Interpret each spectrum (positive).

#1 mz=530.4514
(100.1143; 9)
(167.0660; 11)
(167.0815; 8)
(364.2578; 12)
(403.3367; 17)
(431.3540; 100) C28H47O3+ (C6H13N lost)
(530.4590; 85) C34H60NO3+ (precursor)
Interpretation: Tentative composition C34H60NO3+. This scan alone may not settle the call. (p = 0.79). RT = 330 s

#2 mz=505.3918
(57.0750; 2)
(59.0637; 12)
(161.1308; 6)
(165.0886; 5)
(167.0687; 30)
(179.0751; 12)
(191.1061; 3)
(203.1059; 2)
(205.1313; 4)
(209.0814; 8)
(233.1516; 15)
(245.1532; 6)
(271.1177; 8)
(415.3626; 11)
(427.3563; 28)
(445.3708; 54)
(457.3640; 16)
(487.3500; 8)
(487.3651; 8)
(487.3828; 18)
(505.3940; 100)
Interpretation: Mass differences fit H2O to 487.3828, C2H4O2 to 445.3708. Formula: undetermined. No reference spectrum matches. RT = 330 s

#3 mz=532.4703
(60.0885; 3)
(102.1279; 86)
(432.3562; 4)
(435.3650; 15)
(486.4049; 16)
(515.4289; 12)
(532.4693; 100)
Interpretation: By mass alone: 102.1279 C6H16N+. Tentative formulas, best first: C34H62NO3+, score 0.41. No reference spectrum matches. RT = 330 s

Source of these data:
Organism: Homo sapiens
Sample metadata: clinical group: metabolic syndrome; material: plasma; time: visit 1
Study: Metabolomics Workbench ST000663 - GNPS - Metabolic Syndrome Plasma Lipidomics
